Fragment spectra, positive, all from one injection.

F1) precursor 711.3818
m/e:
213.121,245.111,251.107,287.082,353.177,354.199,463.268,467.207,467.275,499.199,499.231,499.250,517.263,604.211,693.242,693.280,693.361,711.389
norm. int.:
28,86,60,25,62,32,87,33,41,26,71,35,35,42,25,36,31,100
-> No formula scored well. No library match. Elutes at 12.2 min.

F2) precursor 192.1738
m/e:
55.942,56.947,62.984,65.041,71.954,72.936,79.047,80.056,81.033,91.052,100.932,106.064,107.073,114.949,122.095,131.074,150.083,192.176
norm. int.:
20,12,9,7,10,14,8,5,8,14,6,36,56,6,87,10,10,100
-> Ion formula probably C13H22N+. Elutes at 12.2 min.

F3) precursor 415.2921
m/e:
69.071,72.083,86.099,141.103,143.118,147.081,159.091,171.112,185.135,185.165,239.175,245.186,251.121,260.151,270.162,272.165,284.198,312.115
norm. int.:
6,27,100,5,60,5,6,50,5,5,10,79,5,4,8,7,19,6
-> Ion formula C20H39N4O5+; adduct and structure open. Class: Polypeptides. Estimated probability 1.00. Elutes at 12.2 min.
Fragment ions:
284.198 C14H26N3O3+
272.165 C17H22NO2+
260.151 C12H22NO5+
245.186 C12H25N2O3+
239.175 C13H23N2O2+
185.165 C10H21N2O+
171.112 C8H15N2O2+
159.091 C10H11N2+
147.081 C10H11O+
143.118 C7H15N2O+
141.103 C7H13N2O+

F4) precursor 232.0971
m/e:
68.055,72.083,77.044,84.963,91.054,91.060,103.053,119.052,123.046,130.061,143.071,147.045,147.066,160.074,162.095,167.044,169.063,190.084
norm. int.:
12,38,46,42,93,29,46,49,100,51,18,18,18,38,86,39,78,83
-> Small ions: 143.071 C7H11O3+, 91.054 C7H7+. Often a marker: 91.054 (benzyl or tropylium); isomers are possible. No formula scored well. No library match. Elutes at 12.2 min.

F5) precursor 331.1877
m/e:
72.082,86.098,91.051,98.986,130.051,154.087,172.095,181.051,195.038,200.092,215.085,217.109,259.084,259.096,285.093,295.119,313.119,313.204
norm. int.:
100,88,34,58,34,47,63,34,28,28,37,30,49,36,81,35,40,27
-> Small ions: 130.051 C5H8NO3+, 72.082 C4H10N+. No formula scored well. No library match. Elutes at 12.2 min.

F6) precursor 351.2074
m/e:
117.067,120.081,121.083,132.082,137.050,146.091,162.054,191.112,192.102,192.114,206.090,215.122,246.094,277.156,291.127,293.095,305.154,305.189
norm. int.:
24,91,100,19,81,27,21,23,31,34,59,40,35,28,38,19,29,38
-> Small ions: 132.082 C9H10N+, 120.081 C8H10N+. Often a marker: 120.081 (phenylalanine immonium); isomers are possible. No formula scored well. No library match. Elutes at 12.2 min.

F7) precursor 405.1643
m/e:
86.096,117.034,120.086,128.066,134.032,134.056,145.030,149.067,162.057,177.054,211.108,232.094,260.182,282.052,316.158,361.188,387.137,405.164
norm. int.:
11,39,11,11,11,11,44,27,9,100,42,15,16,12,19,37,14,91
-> Small ions: 86.096 C5H12N+. No formula scored well. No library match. Elutes at 12.2 min.

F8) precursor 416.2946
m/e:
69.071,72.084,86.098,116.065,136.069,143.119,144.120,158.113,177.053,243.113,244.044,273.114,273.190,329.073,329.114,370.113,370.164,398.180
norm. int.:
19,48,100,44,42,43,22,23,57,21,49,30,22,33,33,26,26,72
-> Ion formula C20H39N4O5+; adduct and structure open. The selected precursor is its M+1 isotope peak. Elutes at 12.2 min.

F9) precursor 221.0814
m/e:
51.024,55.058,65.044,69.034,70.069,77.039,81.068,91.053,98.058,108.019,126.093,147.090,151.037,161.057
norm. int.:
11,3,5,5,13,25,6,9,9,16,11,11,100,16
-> Ion formula probably C12H13O4+. Another ion of the same compound would help confirm this. Some main peaks are unassigned, so the spectrum may be mixed. Elutes at 12.2 min.

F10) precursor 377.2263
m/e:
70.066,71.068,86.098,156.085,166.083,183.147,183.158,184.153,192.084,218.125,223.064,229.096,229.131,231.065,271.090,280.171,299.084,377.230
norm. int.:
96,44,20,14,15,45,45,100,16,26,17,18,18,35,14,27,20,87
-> Small ions: 86.098 C5H12N+, 70.066 C4H8N+. Often a marker: 86.098 (leucine or isoleucine immonium), 70.066 (proline immonium); isomers are possible. No formula scored well. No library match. Elutes at 12.2 min.

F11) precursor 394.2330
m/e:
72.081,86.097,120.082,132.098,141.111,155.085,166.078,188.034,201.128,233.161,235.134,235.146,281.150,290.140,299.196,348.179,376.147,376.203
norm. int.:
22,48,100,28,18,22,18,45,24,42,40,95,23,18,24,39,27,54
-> Small ions: 120.082 C8H10N+, 86.097 C5H12N+, 72.081 C4H10N+. Often a marker: 120.082 (phenylalanine immonium), 86.097 (leucine or isoleucine immonium); isomers are possible. Tentative formulas, best first: C20H32N3O5+, score 0.12. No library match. Elutes at 12.2 min.

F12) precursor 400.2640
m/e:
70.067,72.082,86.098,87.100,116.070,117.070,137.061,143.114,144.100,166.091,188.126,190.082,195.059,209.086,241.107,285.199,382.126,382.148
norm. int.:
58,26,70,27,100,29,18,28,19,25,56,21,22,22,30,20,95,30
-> Small ions: 117.070 C9H9+, 116.070 C5H10NO2+, 72.082 C4H10N+. No formula scored well. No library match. Elutes at 12.2 min.

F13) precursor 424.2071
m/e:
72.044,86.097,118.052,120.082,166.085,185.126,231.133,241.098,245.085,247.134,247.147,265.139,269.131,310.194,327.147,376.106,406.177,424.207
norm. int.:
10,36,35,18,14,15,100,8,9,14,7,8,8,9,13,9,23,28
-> Ion formula probably C20H30N3O7+. Estimated probability 0.57. Elutes at 12.2 min.
Fragment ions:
424.207 C20H30N3O7+ (precursor)
406.177 C20H26N2O7+•
310.194 C19H24N3O+
265.139 C10H21N2O6+
247.147 C19H19+
247.134 C15H19O3+
231.133 C10H19N2O4+
120.082 C8H10N+
118.052 C7H6N2+•
86.097 C5H12N+
72.044 C3H6NO+

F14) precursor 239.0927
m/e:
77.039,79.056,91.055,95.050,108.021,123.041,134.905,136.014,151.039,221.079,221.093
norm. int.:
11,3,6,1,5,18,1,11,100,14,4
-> C12H15O5+; most likely C12H14O5 as [M+H]+. No structure assigned. Estimated probability 0.75. Elutes at 12.3 min.
Fragment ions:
151.039 C8H7O3+ (loss of C4H8O2)
91.055 C7H7+
77.039 C6H5+

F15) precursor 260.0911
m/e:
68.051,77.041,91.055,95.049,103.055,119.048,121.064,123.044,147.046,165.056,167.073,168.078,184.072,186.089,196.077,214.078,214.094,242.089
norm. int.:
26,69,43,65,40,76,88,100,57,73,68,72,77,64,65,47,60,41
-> Small ions: 103.055 C8H7+, 91.055 C7H7+. Often a marker: 91.055 (benzyl or tropylium); isomers are possible. No formula scored well. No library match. Elutes at 12.3 min.

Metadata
Source given for the study: vinegar
MS platform: Agilent 5977B,  TripleTOF5600
Material: commercial vinegar
Title: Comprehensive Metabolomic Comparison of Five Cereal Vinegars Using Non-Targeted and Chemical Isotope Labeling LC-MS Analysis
